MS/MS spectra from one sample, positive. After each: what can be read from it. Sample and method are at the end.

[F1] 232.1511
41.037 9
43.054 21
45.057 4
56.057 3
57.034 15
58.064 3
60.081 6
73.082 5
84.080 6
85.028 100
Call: Fragments with one fitting formula: 60.081 C3H10N+. No confident formula. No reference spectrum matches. Retention 1.8 min.

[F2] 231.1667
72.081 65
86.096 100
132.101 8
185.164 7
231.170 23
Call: Ion C11H23N2O3+, likely [M+H]+ of C11H22N2O3; structure open. Retention 1.8 min.
Peaks: 72.081 C4H10N+ loss of C7H13NO3; 86.096 C5H12N+ loss of C6H11NO3; 132.101 C6H14NO2+ loss of C5H9NO; 185.164 C10H21N2O+ loss of CH2O2; 231.170 C11H23N2O3+ (precursor)

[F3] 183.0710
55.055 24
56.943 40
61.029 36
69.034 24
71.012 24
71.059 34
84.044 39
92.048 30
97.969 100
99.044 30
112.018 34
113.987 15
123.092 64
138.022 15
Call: Fragments with one fitting formula: 123.092 C7H11N2+. No confident formula. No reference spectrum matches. Retention 1.8 min.

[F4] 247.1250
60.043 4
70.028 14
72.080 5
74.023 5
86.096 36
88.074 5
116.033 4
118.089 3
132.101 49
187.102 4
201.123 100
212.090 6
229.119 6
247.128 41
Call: Fragments with one fitting formula: 88.074 C4H10NO+, 86.096 C5H12N+. No confident formula. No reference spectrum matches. Retention 1.8 min.

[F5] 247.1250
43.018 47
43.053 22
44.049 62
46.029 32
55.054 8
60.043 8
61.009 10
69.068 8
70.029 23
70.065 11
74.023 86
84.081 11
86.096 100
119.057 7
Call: Fragments with one fitting formula: 86.096 C5H12N+, 84.081 C5H10N+, 70.065 C4H8N+, 60.043 C2H6NO+, 55.054 C4H7+, 44.049 C2H6N+, 43.053 C3H7+, 43.018 C2H3O+. No confident formula. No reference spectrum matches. Retention 1.7 min.

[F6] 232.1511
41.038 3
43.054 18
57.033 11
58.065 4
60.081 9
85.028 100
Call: Fragments with one fitting formula: 60.081 C3H10N+. No confident formula. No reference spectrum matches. Retention 1.9 min.

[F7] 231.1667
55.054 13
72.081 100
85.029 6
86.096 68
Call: Ion C11H23N2O3+, likely [M+H]+ of C11H22N2O3; structure open. Retention 1.8 min.
Peaks: 55.054 C4H7+ loss of C7H16N2O3; 72.081 C4H10N+ loss of C7H13NO3; 85.029 C4H5O2+ loss of C7H18N2O; 86.096 C5H12N+ loss of C6H11NO3

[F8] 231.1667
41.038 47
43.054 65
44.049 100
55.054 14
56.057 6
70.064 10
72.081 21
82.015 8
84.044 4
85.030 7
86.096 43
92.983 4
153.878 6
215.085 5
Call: No confident formula. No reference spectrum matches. Retention 1.7 min.

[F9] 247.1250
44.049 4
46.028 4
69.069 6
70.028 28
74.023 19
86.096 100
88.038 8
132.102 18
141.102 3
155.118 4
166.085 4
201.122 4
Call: Fragments with one fitting formula: 132.102 C6H14NO2+, 86.096 C5H12N+, 69.069 C5H9+. Candidate ion formulas, none certain: C14H19N2S+, score 0.15. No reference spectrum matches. Retention 1.7 min.

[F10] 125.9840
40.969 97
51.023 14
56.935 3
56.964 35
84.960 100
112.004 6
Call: Reads as inorganic or metal-containing ion. A better scan would help confirm this. Retention 1.8 min.

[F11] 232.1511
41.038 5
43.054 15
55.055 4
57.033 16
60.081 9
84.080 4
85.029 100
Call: Fragments with one fitting formula: 60.081 C3H10N+. No confident formula. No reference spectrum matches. Retention 1.8 min.

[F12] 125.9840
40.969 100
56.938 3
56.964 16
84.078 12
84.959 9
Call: Reads as inorganic or metal-containing ion. Retention 1.8 min.

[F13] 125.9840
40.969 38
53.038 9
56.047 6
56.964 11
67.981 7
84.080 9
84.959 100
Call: Reads as inorganic or metal-containing ion. Retention 1.7 min.

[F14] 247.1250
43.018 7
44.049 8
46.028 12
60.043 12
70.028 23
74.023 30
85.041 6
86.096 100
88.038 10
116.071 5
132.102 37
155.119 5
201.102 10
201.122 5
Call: Fragments with one fitting formula: 86.096 C5H12N+, 60.043 C2H6NO+, 44.049 C2H6N+, 43.018 C2H3O+. No confident formula. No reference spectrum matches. Retention 1.8 min.

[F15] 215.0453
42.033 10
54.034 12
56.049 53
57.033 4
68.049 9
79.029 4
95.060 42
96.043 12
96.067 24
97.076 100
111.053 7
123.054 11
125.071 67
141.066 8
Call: No confident formula. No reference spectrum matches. Retention 1.9 min.

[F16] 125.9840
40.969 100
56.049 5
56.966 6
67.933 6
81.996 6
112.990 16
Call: Reads as inorganic or metal-containing ion. Retention 1.7 min.

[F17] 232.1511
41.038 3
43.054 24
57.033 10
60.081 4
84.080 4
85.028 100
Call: No confident formula. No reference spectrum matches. Retention 1.9 min.

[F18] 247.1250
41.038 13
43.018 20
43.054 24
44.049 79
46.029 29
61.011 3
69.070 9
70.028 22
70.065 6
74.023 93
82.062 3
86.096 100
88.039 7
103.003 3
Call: Fragments with one fitting formula: 86.096 C5H12N+, 70.065 C4H8N+, 69.070 C5H9+, 44.049 C2H6N+, 43.054 C3H7+, 43.018 C2H3O+, 41.038 C3H5+. No confident formula. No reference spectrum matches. Retention 1.7 min.

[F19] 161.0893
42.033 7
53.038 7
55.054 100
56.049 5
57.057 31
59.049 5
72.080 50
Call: Fragments with one fitting formula: 53.038 C4H5+. No confident formula. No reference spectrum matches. Retention 1.7 min.

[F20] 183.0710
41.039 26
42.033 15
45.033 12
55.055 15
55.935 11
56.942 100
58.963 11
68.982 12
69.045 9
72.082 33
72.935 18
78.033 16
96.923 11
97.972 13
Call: Fragments with one fitting formula: 78.033 C5H4N+, 69.045 C3H5N2+. No confident formula. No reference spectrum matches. Retention 1.8 min.

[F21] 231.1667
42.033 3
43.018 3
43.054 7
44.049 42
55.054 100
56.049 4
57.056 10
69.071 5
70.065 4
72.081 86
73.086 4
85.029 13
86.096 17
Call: No confident formula. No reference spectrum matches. Retention 1.8 min.

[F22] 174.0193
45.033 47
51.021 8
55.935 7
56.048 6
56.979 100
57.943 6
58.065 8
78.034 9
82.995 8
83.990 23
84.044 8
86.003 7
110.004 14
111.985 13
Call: Mass differences fit CH2O2 + H2O to 110.004. Fragments with one fitting formula: 84.044 C4H6NO+, 56.048 C3H6N+. Candidate ion formulas, none certain: C4H9NNaO3S+, score 0.09. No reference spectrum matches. Retention 1.8 min.

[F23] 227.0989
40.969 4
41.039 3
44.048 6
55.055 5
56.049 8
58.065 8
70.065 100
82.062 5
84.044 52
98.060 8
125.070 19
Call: Fragments with one fitting formula: 98.060 C5H8NO+, 84.044 C4H6NO+, 70.065 C4H8N+, 58.065 C3H8N+, 56.049 C3H6N+, 44.048 C2H6N+. No confident formula. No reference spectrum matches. Retention 1.7 min.

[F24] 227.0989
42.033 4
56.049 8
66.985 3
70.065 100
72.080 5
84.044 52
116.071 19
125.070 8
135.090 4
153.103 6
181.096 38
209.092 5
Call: Fragments with one fitting formula: 116.071 C5H10NO2+, 84.044 C4H6NO+, 72.080 C4H10N+, 70.065 C4H8N+, 56.049 C3H6N+. Candidate ion formulas, none certain: C8H16N2NaO4+, score 0.08. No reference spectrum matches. Retention 1.7 min.

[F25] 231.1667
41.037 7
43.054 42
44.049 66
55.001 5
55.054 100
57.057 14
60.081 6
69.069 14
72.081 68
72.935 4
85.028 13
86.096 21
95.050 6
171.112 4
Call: Fragments with one fitting formula: 60.081 C3H10N+. No confident formula. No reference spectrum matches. Retention 1.8 min.

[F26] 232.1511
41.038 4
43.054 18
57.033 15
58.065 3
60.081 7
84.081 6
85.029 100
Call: Fragments with one fitting formula: 60.081 C3H10N+. No confident formula. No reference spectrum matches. Retention 1.9 min.

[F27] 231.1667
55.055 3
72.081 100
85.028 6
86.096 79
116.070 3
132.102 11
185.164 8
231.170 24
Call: Ion C11H23N2O3+, likely [M+H]+ of C11H22N2O3; structure open. Retention 1.8 min.
Peaks: 72.081 C4H10N+ loss of C7H13NO3; 85.028 C4H5O2+ loss of C7H18N2O; 86.096 C5H12N+ loss of C6H11NO3; 132.102 C6H14NO2+ loss of C5H9NO; 185.164 C10H21N2O+ loss of CH2O2; 231.170 C11H23N2O3+ (precursor)

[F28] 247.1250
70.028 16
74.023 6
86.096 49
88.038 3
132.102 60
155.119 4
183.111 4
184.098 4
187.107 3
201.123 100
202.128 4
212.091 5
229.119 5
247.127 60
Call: Fragments with one fitting formula: 86.096 C5H12N+. No confident formula. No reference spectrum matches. Retention 1.7 min.

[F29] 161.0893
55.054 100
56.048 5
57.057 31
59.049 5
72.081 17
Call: Fragments with one fitting formula: 56.048 C3H6N+. No confident formula. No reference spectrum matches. Retention 1.7 min.

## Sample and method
Source: Penicillium atrosanguineum
Acquired on: 6545 Q-TOF LC/MS
Preparation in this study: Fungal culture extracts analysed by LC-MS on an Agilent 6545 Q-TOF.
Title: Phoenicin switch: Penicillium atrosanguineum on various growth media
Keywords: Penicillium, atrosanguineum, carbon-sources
